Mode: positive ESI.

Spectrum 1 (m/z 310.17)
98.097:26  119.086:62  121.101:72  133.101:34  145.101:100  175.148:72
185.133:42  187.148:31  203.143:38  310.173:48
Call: By mass alone: 119.086 C9H11+, 98.097 C6H12N+. Formula: undetermined. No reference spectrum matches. Retention time: 204 s.

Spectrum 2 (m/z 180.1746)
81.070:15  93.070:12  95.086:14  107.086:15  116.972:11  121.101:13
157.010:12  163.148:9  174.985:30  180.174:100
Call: By mass alone: 163.148 C12H19+, 107.086 C8H11+, 95.086 C7H11+, 93.070 C7H9+, 81.070 C6H9+. Formula: undetermined. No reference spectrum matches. Retention time: 205 s.

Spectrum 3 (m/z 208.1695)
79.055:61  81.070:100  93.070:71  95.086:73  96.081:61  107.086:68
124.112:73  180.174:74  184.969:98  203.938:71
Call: By mass alone: 124.112 C8H14N+, 107.086 C8H11+, 96.081 C6H10N+, 95.086 C7H11+, 93.070 C7H9+, 81.070 C6H9+, 79.055 C6H7+. Formula: undetermined. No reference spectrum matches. Retention time: 206 s.

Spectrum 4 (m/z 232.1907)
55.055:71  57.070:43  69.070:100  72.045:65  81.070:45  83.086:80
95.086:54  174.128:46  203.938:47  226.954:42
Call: By mass alone: 83.086 C6H11+, 69.070 C5H9+, 57.070 C4H9+. Formula: undetermined. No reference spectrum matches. Retention time: 209 s.

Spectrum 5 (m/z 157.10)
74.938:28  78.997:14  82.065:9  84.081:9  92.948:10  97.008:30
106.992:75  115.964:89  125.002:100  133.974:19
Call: Formula: undetermined. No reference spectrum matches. Retention time: 211 s.

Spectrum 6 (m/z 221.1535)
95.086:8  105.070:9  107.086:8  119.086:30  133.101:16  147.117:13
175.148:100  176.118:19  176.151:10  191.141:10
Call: By mass alone: 147.117 C11H15+, 119.086 C9H11+, 107.086 C8H11+, 105.070 C8H9+, 95.086 C7H11+. Formula: undetermined. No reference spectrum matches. Retention time: 221 s.

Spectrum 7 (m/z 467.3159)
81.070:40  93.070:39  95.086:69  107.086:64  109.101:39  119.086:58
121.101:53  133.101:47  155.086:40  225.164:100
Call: By mass alone: 155.086 C12H11+, 119.086 C9H11+, 109.101 C8H13+, 107.086 C8H11+, 95.086 C7H11+, 93.070 C7H9+, 81.070 C6H9+. Formula: undetermined. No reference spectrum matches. Retention time: 227 s.

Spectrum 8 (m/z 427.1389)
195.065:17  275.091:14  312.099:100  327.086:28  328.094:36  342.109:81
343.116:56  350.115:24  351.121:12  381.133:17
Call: Formula: undetermined. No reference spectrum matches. Retention time: 231 s.

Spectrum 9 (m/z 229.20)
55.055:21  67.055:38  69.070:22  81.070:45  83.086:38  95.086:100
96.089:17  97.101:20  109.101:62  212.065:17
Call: Ion C13H26NO2+, likely [M+NH4]+ of C13H22O2; structure open. The selected precursor is its M+1 isotope peak. Confidence 0.85. Retention time: 233 s.

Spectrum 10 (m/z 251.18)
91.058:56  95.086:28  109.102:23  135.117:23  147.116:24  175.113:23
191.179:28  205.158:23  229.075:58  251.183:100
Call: By mass alone: 95.086 C7H11+. Formula: undetermined. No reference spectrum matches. Retention time: 237 s.

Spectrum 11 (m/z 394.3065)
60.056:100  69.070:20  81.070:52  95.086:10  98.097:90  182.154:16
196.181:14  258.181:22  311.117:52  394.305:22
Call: By mass alone: 98.097 C6H12N+, 95.086 C7H11+, 81.070 C6H9+, 69.070 C5H9+. Formula: undetermined. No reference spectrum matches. Retention time: 243 s.

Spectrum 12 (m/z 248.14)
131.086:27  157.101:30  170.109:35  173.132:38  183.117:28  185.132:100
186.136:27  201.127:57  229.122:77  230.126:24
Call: By mass alone: 173.132 C13H17+, 157.101 C12H13+, 131.086 C10H11+. Formula: undetermined. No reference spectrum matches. Retention time: 247 s.

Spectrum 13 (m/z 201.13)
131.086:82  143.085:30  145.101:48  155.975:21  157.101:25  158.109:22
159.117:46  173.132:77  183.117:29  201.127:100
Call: Formula: undetermined. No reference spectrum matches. Retention time: 247 s.

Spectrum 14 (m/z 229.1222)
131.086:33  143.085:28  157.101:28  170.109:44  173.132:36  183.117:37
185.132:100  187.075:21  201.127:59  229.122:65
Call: By mass alone: 173.132 C13H17+, 157.101 C12H13+, 143.085 C11H11+, 131.086 C10H11+. Formula: undetermined. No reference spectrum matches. Retention time: 249 s.

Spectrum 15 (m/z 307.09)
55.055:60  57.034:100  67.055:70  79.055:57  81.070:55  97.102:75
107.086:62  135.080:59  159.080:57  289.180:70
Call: By mass alone: 107.086 C8H11+, 97.102 C7H13+, 81.070 C6H9+, 79.055 C6H7+. Formula: undetermined. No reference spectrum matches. Retention time: 258 s.

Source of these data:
Organism or sample type: Euphorbiaceae
Mass spectrometer: Q-Exactive Plus
Preparation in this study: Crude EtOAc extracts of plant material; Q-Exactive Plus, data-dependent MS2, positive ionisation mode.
Material: plant crude extract
Extract: ethyl acetate
Setting: New Caledonia
Method: Q-Exactive Plus, ddMS2, positive mode
Title: New Caledonian Euphorbiaceae part1
